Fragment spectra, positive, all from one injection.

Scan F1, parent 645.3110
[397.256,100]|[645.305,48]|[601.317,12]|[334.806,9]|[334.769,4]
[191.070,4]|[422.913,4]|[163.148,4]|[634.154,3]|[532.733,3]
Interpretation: Tentative composition C31H49O14+. Another ion of the same compound would help confirm this. Eluted at 322 s.

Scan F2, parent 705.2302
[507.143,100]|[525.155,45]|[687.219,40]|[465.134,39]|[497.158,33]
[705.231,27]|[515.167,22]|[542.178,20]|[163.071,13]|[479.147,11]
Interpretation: Mass differences fit H2O to 687.219. Formula candidates: C36H37N2O13+, score 0.68. The first would be C36H36N2O13 as [M+H]+. Assuming C36H37N2O13+: main product ions: 687.219 C36H35N2O12+, 525.155 C31H25O8+, 515.167 C25H27N2O10+, 507.143 C31H23O7+, 163.071 C5H11N2O4+. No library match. Eluted at 383 s.

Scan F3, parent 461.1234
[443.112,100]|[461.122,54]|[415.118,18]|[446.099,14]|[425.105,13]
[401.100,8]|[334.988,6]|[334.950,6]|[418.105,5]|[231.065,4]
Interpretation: C26H21O8+; most likely C26H20O8 as [M+H]+. No structure assigned. Eluted at 414 s.
Peak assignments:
- 461.122: C26H21O8+ (precursor)
- 446.099: C25H18O8+•
- 443.112: C26H19O7+ (H2O lost)
- 415.118: C25H19O6+ (CH2O2 lost)
- 401.100: C24H17O6+ (C2H4O2 lost)
- 231.065: C13H11O4+

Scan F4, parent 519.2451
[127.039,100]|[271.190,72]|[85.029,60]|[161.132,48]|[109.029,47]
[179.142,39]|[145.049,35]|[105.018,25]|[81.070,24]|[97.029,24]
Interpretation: Tentative composition C24H39O12+. Eluted at 318 s.
Peak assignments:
- 271.190: C15H27O4+
- 179.142: C12H19O+
- 161.132: C12H17+
- 145.049: C6H9O4+
- 127.039: C6H7O3+
- 109.029: C6H5O2+
- 105.018: C3H5O4+
- 97.029: C5H5O2+
- 85.029: C4H5O2+
- 81.070: C6H9+

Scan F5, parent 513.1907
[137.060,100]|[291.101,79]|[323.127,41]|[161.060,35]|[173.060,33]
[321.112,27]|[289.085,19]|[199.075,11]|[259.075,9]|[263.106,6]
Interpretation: Formula candidates: C31H29O7+, score 0.61; C23H33N2O9S+, score 0.08. Assuming C31H29O7+: assigned ions: 323.127 C20H19O4+, 321.112 C20H17O4+, 291.101 C19H15O3+, 289.085 C19H13O3+, 263.106 C18H15O2+, 259.075 C18H11O2+, 199.075 C13H11O2+, 173.060 C11H9O2+, 161.060 C10H9O2+, 137.060 C8H9O2+. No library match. Eluted at 425 s.

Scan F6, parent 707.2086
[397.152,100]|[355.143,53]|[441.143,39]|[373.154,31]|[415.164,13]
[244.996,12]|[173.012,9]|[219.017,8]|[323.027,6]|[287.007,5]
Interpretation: Formula candidates: C35H35N2O14+, score 0.11. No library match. Eluted at 365 s.

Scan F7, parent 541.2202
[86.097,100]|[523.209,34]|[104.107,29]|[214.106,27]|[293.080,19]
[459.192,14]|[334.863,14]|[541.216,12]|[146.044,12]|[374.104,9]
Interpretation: Mass differences fit H2O to 523.209. By mass alone: 104.107 C5H14NO+, 86.097 C5H12N+. Formula: undetermined. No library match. Eluted at 334 s.

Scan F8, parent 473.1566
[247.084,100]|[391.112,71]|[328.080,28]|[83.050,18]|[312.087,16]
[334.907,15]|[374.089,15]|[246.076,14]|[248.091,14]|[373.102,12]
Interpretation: By mass alone: 83.050 C5H7O+. Formula candidates: C23H25N2O9+, score 0.33. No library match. Eluted at 351 s.

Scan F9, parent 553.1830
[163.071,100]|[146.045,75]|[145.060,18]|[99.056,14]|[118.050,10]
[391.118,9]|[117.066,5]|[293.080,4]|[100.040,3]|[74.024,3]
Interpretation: By mass alone: 145.060 C5H9N2O3+, 118.050 C4H8NO3+, 117.066 C4H9N2O2+, 99.056 C4H7N2O+. Formula candidates: C28H29N2O10+, score 0.12. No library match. Eluted at 351 s.

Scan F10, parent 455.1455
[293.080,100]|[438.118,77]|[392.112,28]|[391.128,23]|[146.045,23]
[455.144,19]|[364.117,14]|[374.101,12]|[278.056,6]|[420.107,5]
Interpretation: Mass differences fit NH3 to 438.118, CH2O2 + H2O to 391.128. Formula candidates: C23H23N2O8+, score 0.66; C15H27N4O10S+, score 0.21. Assuming C23H23N2O8+: main product ions: 438.118 C23H20NO8+, 420.107 C23H18NO7+, 392.112 C22H18NO6+, 391.128 C22H19N2O5+, 374.101 C22H16NO5+, 364.117 C21H18NO5+, 293.080 C18H13O4+, 146.045 C5H8NO4+. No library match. Eluted at 339 s.

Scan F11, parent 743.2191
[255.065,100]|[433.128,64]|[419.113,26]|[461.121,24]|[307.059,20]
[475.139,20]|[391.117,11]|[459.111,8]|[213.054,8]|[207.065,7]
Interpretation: Tentative composition C36H39O17+. A better scan would help confirm this. Eluted at 338 s.
Peak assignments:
- 475.139: C27H23O8+
- 433.128: C25H21O7+
- 419.113: C24H19O7+
- 391.117: C23H19O6+
- 307.059: C18H11O5+
- 255.065: C15H11O4+
- 213.054: C13H9O3+
- 207.065: C11H11O4+

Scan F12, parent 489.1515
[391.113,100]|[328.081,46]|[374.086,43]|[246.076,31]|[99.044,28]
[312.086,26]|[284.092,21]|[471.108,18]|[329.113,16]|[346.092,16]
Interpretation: By mass alone: 99.044 C5H7O2+. Formula candidates: C23H25N2O10+, score 0.26. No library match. Eluted at 327 s.

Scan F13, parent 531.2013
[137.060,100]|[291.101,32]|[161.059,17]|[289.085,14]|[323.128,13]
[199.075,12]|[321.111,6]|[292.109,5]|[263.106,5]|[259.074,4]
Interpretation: Tentative composition C29H32NaO8+. Another ion of the same compound would help confirm this. Eluted at 425 s.
Peak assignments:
- 323.128: C20H19O4+
- 263.106: C18H15O2+
- 199.075: C13H11O2+
- 161.059: C10H9O2+
- 137.060: C8H9O2+

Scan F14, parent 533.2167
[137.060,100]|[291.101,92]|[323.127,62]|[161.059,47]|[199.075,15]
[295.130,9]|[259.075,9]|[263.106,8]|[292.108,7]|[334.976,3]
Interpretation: Tentative composition C31H33O8+. Eluted at 431 s.
Peak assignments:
- 323.127: C20H19O4+
- 291.101: C19H15O3+
- 263.106: C18H15O2+
- 259.075: C18H11O2+
- 199.075: C13H11O2+
- 161.059: C10H9O2+
- 137.060: C8H9O2+

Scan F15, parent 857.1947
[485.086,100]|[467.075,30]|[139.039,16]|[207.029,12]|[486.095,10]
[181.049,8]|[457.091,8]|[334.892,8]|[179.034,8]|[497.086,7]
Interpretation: Tentative composition C41H38NaO19+. Another ion of the same compound would help confirm this. Eluted at 335 s.
Peak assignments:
- 486.095: C27H18O9+•
- 207.029: C10H7O5+
- 181.049: C9H9O4+
- 179.034: C9H7O4+
- 139.039: C7H7O3+

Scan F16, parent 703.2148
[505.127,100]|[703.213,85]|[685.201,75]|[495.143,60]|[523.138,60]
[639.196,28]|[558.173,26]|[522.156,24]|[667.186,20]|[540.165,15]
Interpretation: Mass differences fit H2O to 685.201, CH2O2 + H2O to 639.196. Formula: undetermined. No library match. Eluted at 384 s.

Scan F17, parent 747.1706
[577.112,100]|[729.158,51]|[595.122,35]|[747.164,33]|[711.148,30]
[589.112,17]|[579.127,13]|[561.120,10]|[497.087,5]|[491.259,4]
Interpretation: Mass differences fit H2O to 729.158, 2 H2O to 711.148. Formula: undetermined. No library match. Eluted at 425 s.

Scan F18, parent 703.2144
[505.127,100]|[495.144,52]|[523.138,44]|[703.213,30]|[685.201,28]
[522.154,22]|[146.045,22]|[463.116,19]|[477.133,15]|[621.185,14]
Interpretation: Mass differences fit H2O to 685.201. Formula candidates: C36H35N2O13+, score 0.37. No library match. Eluted at 338 s.

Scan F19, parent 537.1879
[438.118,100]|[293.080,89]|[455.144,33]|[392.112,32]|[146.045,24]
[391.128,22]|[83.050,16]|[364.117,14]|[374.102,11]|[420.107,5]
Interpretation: Mass differences fit C6H10O4 to 391.128. By mass alone: 83.050 C5H7O+. Formula candidates: C28H29N2O9+, score 0.13. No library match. Eluted at 338 s.

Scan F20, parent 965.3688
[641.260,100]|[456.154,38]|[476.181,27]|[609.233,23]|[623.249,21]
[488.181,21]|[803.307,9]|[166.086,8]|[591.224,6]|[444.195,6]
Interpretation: C46H61O22+; most likely C23H30O11 as [2M+H]+. No structure assigned. Another ion of the same compound would help confirm this. Eluted at 363 s.
Peak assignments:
- 641.260: C34H41O12+
- 623.249: C34H39O11+
- 609.233: C33H37O11+
- 591.224: C33H35O10+
- 488.181: C29H28O7+•
- 476.181: C28H28O7+•

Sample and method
Species: Hemerocallis
Acquired on: Orbitrap Fusion
This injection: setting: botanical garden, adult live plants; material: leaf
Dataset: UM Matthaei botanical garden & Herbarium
Keywords: Plant peptides
MassIVE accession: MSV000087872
